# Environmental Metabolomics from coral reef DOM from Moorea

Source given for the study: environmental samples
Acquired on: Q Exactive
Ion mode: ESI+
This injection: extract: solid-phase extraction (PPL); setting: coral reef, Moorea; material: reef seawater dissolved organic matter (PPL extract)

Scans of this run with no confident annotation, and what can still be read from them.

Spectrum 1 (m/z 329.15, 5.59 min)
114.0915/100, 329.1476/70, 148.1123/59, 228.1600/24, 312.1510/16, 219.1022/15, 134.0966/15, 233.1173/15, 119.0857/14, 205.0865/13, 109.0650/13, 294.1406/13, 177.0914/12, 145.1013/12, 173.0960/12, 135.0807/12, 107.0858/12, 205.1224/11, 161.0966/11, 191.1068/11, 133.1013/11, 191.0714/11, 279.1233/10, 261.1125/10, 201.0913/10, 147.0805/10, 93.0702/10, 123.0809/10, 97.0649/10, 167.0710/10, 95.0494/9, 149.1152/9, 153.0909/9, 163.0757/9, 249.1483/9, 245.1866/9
By mass alone: 167.0710 C9H11O3+, 148.1123 C10H14N+, 145.1013 C11H13+, 135.0807 C9H11O+, 134.0966 C9H12N+, 133.1013 C10H13+, 123.0809 C8H11O+, 119.0857 C9H11+, 114.0915 C6H12NO+, 109.0650 C7H9O+, 107.0858 C8H11+, 97.0649 C6H9O+, 95.0494 C6H7O+, 93.0702 C7H9+.

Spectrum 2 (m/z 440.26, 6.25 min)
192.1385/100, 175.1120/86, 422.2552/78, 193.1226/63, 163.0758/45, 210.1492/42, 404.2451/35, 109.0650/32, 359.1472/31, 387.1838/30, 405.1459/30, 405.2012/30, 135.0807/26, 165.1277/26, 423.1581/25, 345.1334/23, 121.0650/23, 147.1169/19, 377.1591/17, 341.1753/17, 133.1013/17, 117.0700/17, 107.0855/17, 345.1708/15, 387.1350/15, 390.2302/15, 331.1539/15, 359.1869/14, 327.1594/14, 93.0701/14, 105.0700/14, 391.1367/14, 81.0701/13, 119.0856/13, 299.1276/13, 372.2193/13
By mass alone: 165.1277 C11H17O+, 147.1169 C11H15+, 135.0807 C9H11O+, 133.1013 C10H13+, 121.0650 C8H9O+, 119.0856 C9H11+, 117.0700 C9H9+, 109.0650 C7H9O+, 107.0855 C8H11+, 105.0700 C8H9+, 93.0701 C7H9+, 81.0701 C6H9+.

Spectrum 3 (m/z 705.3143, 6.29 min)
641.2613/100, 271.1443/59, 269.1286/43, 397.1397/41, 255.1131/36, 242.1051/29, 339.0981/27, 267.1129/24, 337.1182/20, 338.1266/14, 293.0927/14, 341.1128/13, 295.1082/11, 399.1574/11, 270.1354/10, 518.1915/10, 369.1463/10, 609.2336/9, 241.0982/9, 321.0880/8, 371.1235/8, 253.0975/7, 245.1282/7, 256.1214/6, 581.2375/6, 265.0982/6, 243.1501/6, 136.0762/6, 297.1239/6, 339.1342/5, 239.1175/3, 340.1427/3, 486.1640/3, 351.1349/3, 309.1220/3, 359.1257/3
By mass alone: 136.0762 C8H10NO+.

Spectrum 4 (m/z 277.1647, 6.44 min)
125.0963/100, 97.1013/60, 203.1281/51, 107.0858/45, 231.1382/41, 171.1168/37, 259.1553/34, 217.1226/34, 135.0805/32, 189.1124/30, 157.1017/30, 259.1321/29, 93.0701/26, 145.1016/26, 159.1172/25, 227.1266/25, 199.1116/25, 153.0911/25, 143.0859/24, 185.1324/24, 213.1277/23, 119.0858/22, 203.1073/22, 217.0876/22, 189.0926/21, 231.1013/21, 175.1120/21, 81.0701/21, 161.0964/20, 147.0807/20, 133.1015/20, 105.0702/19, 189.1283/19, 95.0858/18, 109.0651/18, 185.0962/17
By mass alone: 125.0963 C8H13O+, 97.1013 C7H13+, 95.0858 C7H11+, 81.0701 C6H9+.

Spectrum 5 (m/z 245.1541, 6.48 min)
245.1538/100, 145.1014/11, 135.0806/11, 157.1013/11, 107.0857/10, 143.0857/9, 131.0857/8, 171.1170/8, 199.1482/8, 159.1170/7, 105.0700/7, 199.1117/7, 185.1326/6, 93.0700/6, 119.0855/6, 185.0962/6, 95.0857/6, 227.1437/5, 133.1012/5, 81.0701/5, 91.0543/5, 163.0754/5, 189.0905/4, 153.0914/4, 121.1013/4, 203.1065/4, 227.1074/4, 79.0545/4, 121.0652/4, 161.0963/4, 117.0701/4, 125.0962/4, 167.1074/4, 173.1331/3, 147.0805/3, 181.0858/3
By mass alone: 173.1331 C13H17+, 171.1170 C13H15+, 167.1074 C10H15O2+, 159.1170 C12H15+, 157.1013 C12H13+, 153.0914 C9H13O2+, 145.1014 C11H13+, 143.0857 C11H11+, 135.0806 C9H11O+, 133.1012 C10H13+, 131.0857 C10H11+, 125.0962 C8H13O+, 121.1013 C9H13+, 121.0652 C8H9O+, 119.0855 C9H11+, 117.0701 C9H9+, 107.0857 C8H11+, 105.0700 C8H9+, 95.0857 C7H11+, 93.0700 C7H9+, 91.0543 C7H7+, 81.0701 C6H9+, 79.0545 C6H7+.

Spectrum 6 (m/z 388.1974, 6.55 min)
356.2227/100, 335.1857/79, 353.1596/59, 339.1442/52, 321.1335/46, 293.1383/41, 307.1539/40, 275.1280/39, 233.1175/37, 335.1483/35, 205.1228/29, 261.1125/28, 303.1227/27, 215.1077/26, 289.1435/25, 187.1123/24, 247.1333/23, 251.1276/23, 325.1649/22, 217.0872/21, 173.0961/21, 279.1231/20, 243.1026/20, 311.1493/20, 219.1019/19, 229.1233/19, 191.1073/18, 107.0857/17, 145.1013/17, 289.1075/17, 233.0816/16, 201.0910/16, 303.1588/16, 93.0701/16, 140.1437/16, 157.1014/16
By mass alone: 157.1014 C12H13+, 145.1013 C11H13+, 140.1437 C9H18N+, 107.0857 C8H11+, 93.0701 C7H9+.

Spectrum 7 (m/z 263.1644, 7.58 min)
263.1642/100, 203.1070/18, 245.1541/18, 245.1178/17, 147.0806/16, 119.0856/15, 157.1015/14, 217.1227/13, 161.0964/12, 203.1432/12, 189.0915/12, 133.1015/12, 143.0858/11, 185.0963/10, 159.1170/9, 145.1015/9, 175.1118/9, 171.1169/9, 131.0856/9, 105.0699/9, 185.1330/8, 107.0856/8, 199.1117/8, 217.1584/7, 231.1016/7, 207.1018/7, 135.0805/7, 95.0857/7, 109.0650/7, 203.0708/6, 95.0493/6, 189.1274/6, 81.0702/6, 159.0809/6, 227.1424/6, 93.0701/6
By mass alone: 171.1169 C13H15+, 159.1170 C12H15+, 157.1015 C12H13+, 145.1015 C11H13+, 143.0858 C11H11+, 135.0805 C9H11O+, 133.1015 C10H13+, 131.0856 C10H11+, 119.0856 C9H11+, 109.0650 C7H9O+, 107.0856 C8H11+, 105.0699 C8H9+, 95.0857 C7H11+, 95.0493 C6H7O+, 93.0701 C7H9+, 81.0702 C6H9+.

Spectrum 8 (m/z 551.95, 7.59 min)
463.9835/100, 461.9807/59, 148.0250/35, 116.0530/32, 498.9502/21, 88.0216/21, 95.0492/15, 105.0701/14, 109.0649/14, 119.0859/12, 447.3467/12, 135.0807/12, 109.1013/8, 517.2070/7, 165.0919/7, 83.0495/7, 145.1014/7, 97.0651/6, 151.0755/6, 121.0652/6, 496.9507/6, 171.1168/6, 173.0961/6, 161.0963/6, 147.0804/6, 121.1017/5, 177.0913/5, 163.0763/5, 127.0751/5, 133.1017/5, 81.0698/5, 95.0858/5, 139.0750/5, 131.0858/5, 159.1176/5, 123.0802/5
By mass alone: 171.1168 C13H15+, 151.0755 C9H11O2+, 145.1014 C11H13+, 135.0807 C9H11O+, 133.1017 C10H13+, 127.0751 C7H11O2+, 121.1017 C9H13+, 121.0652 C8H9O+, 119.0859 C9H11+, 109.1013 C8H13+, 109.0649 C7H9O+, 105.0701 C8H9+, 97.0651 C6H9O+, 95.0858 C7H11+, 95.0492 C6H7O+, 83.0495 C5H7O+, 81.0698 C6H9+.

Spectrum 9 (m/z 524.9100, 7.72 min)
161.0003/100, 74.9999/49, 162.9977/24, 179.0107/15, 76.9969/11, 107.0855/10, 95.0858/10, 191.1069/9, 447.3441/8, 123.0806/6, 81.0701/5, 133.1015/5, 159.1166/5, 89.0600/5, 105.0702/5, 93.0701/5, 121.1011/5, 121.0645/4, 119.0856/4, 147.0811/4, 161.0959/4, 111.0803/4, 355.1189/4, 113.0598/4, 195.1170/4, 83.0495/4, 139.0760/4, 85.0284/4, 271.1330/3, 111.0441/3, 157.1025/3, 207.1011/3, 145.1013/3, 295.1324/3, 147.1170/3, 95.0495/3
By mass alone: 159.1166 C12H15+, 133.1015 C10H13+, 123.0806 C8H11O+, 107.0855 C8H11+, 95.0858 C7H11+, 81.0701 C6H9+.

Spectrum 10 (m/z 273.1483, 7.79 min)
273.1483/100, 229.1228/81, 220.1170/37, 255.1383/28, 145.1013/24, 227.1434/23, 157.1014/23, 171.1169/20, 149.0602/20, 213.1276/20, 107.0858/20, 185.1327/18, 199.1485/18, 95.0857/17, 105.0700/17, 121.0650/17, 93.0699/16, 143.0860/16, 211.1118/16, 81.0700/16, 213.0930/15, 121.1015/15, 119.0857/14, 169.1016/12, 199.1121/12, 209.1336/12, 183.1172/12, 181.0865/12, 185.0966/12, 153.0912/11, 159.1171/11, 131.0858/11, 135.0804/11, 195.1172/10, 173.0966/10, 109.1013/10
By mass alone: 171.1169 C13H15+, 169.1016 C13H13+, 159.1171 C12H15+, 157.1014 C12H13+, 153.0912 C9H13O2+, 145.1013 C11H13+, 143.0860 C11H11+, 135.0804 C9H11O+, 131.0858 C10H11+, 121.1015 C9H13+, 121.0650 C8H9O+, 119.0857 C9H11+, 109.1013 C8H13+, 107.0858 C8H11+, 105.0700 C8H9+, 95.0857 C7H11+, 93.0699 C7H9+, 81.0700 C6H9+.

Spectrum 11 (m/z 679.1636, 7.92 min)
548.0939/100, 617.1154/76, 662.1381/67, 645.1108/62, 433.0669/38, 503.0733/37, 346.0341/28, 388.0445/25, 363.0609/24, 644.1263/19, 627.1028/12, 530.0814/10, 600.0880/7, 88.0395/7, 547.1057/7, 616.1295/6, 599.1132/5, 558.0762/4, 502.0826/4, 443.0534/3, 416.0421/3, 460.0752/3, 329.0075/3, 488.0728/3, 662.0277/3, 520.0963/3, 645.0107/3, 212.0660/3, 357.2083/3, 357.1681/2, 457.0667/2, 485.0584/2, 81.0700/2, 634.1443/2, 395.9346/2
By mass alone: 88.0395 C3H6NO2+.

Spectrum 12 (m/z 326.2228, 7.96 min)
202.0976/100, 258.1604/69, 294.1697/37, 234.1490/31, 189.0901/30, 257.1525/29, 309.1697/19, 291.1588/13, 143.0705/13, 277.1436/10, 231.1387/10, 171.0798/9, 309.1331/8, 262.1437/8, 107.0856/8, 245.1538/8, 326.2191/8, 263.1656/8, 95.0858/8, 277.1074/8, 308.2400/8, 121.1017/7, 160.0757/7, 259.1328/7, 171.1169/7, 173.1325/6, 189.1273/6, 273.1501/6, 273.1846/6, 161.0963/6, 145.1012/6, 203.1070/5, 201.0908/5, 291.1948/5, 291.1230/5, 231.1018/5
By mass alone: 173.1325 C13H17+, 171.1169 C13H15+, 145.1012 C11H13+, 121.1017 C9H13+, 107.0856 C8H11+, 95.0858 C7H11+.

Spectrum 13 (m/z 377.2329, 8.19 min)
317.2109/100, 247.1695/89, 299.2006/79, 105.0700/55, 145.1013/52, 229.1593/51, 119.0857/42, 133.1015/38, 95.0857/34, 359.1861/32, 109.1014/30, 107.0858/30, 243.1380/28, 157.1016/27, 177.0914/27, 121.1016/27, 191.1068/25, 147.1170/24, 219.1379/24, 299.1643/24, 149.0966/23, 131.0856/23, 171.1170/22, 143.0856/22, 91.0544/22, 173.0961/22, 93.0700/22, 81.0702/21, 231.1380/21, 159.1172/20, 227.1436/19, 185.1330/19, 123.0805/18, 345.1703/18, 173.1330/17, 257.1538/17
By mass alone: 173.1330 C13H17+, 171.1170 C13H15+, 159.1172 C12H15+, 157.1016 C12H13+, 149.0966 C10H13O+, 147.1170 C11H15+, 145.1013 C11H13+, 143.0856 C11H11+, 133.1015 C10H13+, 131.0856 C10H11+, 123.0805 C8H11O+, 121.1016 C9H13+, 119.0857 C9H11+, 109.1014 C8H13+, 107.0858 C8H11+, 105.0700 C8H9+, 95.0857 C7H11+, 93.0700 C7H9+, 91.0544 C7H7+, 81.0702 C6H9+. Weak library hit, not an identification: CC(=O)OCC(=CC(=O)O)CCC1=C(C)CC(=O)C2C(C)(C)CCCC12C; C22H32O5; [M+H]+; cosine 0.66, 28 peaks.

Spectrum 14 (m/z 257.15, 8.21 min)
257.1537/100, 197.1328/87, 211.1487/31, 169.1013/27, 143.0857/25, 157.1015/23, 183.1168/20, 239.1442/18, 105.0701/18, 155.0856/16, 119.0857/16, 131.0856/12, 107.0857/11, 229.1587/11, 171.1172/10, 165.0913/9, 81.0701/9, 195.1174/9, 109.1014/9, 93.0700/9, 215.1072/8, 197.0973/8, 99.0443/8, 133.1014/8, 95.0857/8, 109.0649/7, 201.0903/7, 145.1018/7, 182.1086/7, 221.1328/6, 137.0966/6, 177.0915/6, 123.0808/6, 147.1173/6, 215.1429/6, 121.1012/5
By mass alone: 165.0913 C10H13O2+, 147.1173 C11H15+, 145.1018 C11H13+, 137.0966 C9H13O+, 133.1014 C10H13+, 131.0856 C10H11+, 123.0808 C8H11O+, 121.1012 C9H13+, 119.0857 C9H11+, 109.1014 C8H13+, 109.0649 C7H9O+, 107.0857 C8H11+, 105.0701 C8H9+, 99.0443 C5H7O2+, 95.0857 C7H11+, 93.0700 C7H9+, 81.0701 C6H9+.

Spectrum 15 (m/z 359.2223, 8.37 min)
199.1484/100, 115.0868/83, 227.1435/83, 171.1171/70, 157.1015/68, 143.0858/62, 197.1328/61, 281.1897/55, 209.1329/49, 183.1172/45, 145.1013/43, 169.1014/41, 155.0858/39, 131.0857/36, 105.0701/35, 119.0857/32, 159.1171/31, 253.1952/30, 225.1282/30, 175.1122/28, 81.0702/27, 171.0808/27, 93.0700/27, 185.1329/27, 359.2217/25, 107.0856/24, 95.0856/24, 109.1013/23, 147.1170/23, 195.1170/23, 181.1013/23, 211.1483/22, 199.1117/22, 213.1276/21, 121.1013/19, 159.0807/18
By mass alone: 171.1171 C13H15+, 169.1014 C13H13+, 159.1171 C12H15+, 157.1015 C12H13+, 155.0858 C12H11+, 147.1170 C11H15+, 145.1013 C11H13+, 143.0858 C11H11+, 131.0857 C10H11+, 121.1013 C9H13+, 119.0857 C9H11+, 115.0868 C5H11N2O+, 109.1013 C8H13+, 107.0856 C8H11+, 105.0701 C8H9+, 95.0856 C7H11+, 93.0700 C7H9+, 81.0702 C6H9+.

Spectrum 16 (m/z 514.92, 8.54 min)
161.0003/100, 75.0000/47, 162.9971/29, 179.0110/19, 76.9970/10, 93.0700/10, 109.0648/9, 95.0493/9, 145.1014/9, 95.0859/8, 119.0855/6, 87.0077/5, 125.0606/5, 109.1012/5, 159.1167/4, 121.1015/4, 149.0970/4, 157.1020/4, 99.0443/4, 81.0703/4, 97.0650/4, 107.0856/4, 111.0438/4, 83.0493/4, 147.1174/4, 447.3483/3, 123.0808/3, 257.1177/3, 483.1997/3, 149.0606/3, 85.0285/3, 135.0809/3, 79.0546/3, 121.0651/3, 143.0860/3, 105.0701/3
By mass alone: 145.1014 C11H13+, 119.0855 C9H11+, 109.0648 C7H9O+, 95.0859 C7H11+, 95.0493 C6H7O+, 93.0700 C7H9+.
